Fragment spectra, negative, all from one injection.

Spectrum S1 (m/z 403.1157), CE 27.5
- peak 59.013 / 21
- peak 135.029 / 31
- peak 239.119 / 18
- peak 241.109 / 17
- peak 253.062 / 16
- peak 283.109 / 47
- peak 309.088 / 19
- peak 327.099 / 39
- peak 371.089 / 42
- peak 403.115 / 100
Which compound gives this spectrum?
Likely formula C19H20N2O8 ([M-H]-, ion C19H19N2O8-). Estimated probability 0.90.
Assigned peaks: 135.029: C4H7O5-; 239.119: C15H15N2O-; 253.062: C14H9N2O3-; 283.109: C16H15N2O3-; 309.088: C17H13N2O4- (C2H6O4 lost); 327.099: C17H15N2O5- (C2H4O3 lost); 371.089: C18H15N2O7- (CH4O lost); 403.115: precursor

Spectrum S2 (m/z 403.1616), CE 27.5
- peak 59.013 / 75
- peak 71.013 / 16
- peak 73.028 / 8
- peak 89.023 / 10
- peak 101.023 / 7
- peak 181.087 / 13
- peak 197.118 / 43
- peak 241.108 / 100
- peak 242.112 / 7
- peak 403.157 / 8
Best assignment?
Neutral losses: C6H10O5 to 241.108. Tentative formulas, best first: C19H23N4O6- 0.39.

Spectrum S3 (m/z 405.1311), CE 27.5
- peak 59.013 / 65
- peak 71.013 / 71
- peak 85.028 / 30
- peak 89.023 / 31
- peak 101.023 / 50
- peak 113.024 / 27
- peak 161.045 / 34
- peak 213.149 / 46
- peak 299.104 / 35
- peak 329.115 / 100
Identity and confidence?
No confident match or formula.

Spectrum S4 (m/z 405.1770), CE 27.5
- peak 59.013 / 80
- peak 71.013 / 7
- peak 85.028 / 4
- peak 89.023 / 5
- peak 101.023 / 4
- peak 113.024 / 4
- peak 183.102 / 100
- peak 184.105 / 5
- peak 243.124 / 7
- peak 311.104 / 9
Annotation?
Tentative formulas, best first: C19H25N4O6- 0.15.

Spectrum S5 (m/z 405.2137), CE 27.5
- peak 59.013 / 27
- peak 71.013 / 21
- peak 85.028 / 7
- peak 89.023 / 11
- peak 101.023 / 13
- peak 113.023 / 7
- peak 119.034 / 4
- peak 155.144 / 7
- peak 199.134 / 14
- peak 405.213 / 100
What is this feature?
Tentative formulas, best first: C20H29N4O5- 0.57. If right, neutral C20H30N4O5, [M-H]-. Under C20H29N4O5-: fragment formulas: 199.134 C11H19O3-, 155.144 C10H19O-.

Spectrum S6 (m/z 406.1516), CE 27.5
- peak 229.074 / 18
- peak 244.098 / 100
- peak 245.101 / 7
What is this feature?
Likely formula C20H25NO8 ([M-H]-, ion C20H24NO8-). Estimated probability 0.74.
Assigned peaks: 229.074: C13H11NO3-•; 244.098: C14H14NO3-

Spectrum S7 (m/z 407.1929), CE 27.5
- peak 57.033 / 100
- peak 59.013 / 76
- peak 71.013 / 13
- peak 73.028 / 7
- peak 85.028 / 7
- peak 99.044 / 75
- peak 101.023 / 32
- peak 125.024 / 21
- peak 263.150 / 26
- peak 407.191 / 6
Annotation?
Tentative formulas, best first: C19H27N4O6- 0.33.

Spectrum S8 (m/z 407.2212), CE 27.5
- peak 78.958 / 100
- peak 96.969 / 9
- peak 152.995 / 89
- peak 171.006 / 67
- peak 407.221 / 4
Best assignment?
The ion is C19H36O7P-. Class: Glycerophospholipids. Estimated probability 1.00.
Assigned peaks: 96.969: H2O4P-; 152.995: C3H6O5P-; 171.006: C3H8O6P-; 407.221: precursor

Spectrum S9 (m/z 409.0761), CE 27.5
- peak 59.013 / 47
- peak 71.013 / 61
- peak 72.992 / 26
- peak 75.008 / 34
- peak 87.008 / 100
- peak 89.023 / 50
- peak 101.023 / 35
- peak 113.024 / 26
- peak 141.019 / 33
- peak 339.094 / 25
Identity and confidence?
Probably not a sample metabolite as such: magnesium adduct ion, MgC18H18O8Na-. Estimated probability 0.54.

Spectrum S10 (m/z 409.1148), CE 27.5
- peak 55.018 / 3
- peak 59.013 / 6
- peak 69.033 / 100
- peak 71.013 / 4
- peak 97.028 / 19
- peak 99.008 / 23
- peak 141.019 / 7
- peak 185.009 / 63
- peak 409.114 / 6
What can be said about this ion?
Tentative formulas, best first: C20H17N4O6- 0.36.

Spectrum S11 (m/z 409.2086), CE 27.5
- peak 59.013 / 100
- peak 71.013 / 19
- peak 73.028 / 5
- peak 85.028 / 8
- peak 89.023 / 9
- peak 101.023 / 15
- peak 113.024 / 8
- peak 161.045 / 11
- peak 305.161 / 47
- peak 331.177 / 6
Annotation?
Tentative formulas, best first: C19H29N4O6- 0.20.

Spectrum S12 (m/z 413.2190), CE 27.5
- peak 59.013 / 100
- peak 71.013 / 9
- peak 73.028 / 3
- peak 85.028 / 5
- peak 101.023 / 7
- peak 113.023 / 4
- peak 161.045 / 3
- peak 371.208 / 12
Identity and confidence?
Neutral losses: C2H2O to 371.208. Tentative formulas, best first: C22H29N4O4- 0.54. If right, neutral C22H30N4O4, [M-H]-.

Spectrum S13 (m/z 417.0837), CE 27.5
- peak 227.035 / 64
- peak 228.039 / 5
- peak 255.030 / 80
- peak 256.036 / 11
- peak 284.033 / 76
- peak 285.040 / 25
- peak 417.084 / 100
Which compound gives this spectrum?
Likely Juglanin, O=c1c(OC2OC(CO)C(O)C2O)c(-c2ccc(O)cc2)oc2cc(O)cc(O)c12 or a close isomer (C20H18O10, [M-H]-). Estimated probability 0.85.
Assigned peaks: 227.035: C13H7O4-; 284.033: C15H8O6-•; 285.040: C15H9O6-; 417.084: precursor
Candidates for C20H18O10 [M-H]-, with the chance of each: Juglanin, O=c1c(OC2OC(CO)C(O)C2O)c(-c2ccc(O)cc2)oc2cc(O)cc(O)c12 20%; Kaempferol-3-O-arabinoside, O=c1c(OC2OCC(O)C(O)C2O)c(-c2ccc(O)cc2)oc2cc(O)cc(O)c12 14%; not listed 66%

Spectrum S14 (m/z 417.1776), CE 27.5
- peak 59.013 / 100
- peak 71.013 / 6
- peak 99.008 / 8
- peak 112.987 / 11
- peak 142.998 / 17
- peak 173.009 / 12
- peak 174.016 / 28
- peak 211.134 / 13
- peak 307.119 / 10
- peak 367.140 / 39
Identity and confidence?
Likely formula C19H30O10 ([M-H]-, ion C19H29O10-). Estimated probability 0.95.
Assigned peaks: 112.987: C4HO4-; 142.998: C5H3O5-; 173.009: C6H5O6-; 174.016: C6H6O6-•; 211.134: C12H19O3-; 307.119: C16H19O6-; 367.140: C18H23O8- (CH6O2 lost)

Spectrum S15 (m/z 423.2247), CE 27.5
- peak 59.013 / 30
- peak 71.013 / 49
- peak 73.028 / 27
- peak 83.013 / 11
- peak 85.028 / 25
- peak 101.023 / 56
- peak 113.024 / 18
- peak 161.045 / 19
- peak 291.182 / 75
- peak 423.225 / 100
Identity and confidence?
Neutral losses: C5H8O4 to 291.182. Tentative formulas, best first: C20H31N4O6- 0.20.

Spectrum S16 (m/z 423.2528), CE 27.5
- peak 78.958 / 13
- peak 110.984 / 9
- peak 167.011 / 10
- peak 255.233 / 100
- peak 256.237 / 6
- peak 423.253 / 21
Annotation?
[M-H]- of C20H41O7P; a weak lead is CCCCCCCCCCCCCCCC(=O)OCC(O)COP(=O)(O)OC or something close to it. Estimated probability 0.56.
Assigned peaks: 110.984: CH4O4P-; 167.011: C4H8O5P-; 255.233: C16H31O2-; 423.253: precursor
Candidates for C20H41O7P [M-H]-, with the chance of each: CCCCCCCCCCCCCCCC(=O)OCC(O)COP(=O)(O)OC 56%; CCCCCCCCCCCCCCCC(=O)OC(CO)COP(=O)(O)OC (in silico) 4%; (2-methoxy-3-phosphonooxypropyl) hexadecanoate, CCCCCCCCCCCCCCCC(=O)OCC(COP(=O)(O)O)OC 4%; not listed 36%

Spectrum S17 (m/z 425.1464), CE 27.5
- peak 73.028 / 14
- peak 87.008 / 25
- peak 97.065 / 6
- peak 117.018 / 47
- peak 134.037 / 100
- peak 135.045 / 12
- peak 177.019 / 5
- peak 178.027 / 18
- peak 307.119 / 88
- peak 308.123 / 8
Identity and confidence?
Tentative formulas, best first: C21H21N4O6- 0.45.

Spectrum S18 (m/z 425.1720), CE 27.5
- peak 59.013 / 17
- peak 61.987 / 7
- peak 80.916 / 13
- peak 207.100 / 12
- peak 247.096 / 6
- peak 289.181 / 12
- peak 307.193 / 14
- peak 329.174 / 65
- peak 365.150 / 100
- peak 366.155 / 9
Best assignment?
Ion formula probably C23H25N2O6-.

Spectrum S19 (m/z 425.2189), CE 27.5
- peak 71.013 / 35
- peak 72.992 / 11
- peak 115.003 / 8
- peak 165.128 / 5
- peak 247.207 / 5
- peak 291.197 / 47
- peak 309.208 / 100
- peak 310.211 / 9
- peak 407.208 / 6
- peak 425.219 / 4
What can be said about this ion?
Likely formula C22H34O8 ([M-H]-, ion C22H33O8-). Estimated probability 0.86.
Assigned peaks: 165.128: C11H17O-; 247.207: C17H27O-; 291.197: C18H27O3-; 309.208: C18H29O4-; 407.208: C22H31O7- (H2O lost); 425.219: precursor

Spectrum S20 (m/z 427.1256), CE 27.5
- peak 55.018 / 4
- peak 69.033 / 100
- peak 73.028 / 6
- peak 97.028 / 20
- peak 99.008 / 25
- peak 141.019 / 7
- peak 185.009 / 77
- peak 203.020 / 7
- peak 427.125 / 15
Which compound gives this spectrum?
Tentative formulas, best first: C20H19N4O7- 0.24.

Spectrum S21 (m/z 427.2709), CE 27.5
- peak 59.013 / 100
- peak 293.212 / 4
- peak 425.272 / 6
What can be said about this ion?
Tentative formulas, best first: C24H35N4O3- 0.53. If right, neutral C24H36N4O3, [M-H]-.

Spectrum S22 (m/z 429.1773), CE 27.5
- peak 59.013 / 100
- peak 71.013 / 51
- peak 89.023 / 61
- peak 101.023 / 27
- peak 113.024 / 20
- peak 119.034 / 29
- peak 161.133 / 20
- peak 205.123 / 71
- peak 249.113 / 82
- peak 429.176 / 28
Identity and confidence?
Neutral losses: C6H12O6 to 249.113. By mass alone: 161.133 C12H17-. Tentative formulas, best first: C21H25N4O6- 0.39.

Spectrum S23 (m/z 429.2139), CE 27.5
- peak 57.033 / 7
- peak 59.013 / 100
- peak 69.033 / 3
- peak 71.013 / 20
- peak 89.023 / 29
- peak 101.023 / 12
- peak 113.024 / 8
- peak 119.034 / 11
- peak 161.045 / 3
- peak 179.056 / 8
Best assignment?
Tentative formulas, best first: C22H29N4O5- 0.35.

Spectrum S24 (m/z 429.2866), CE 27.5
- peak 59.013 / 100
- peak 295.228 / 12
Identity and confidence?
Tentative formulas, best first: C24H37N4O3- 0.53. If right, neutral C24H38N4O3, [M-H]-.

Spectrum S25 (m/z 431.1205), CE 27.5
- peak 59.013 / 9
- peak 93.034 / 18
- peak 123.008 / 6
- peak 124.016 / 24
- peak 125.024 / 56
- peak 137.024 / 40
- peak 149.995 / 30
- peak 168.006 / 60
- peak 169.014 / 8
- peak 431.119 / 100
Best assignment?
Tentative formulas, best first: C19H19N4O8- 0.44.

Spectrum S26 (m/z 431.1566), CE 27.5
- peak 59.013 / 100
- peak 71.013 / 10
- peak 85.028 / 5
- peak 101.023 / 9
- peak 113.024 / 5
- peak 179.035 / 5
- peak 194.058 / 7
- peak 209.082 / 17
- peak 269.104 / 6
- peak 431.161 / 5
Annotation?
Tentative formulas, best first: C20H23N4O7- 0.39.

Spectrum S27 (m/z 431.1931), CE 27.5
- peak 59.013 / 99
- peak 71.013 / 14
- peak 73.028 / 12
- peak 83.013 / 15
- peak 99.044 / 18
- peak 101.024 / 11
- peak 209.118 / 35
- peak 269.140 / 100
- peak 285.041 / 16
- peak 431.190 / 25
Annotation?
Neutral losses: C6H10O5 to 269.140. Tentative formulas, best first: C21H27N4O6- 0.54. If right, neutral C21H28N4O6, [M-H]-. Under C21H27N4O6-: fragment formulas: 285.041 C15H9O6-, 269.140 C14H21O5-, 209.118 C12H17O3-.

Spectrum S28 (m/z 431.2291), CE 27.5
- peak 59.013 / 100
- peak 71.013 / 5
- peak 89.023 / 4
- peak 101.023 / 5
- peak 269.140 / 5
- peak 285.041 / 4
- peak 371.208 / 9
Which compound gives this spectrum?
Tentative formulas, best first: C22H31N4O5- 0.26.

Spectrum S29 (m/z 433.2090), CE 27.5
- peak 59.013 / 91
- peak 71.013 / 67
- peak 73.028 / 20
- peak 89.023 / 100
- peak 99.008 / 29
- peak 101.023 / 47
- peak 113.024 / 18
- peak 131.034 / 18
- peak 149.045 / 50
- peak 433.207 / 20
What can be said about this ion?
Tentative formulas, best first: C21H29N4O6- 0.33.

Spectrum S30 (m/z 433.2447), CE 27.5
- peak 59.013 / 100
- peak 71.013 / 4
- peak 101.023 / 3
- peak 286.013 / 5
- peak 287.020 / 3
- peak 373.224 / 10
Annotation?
Tentative formulas, best first: C22H33N4O5- 0.10.
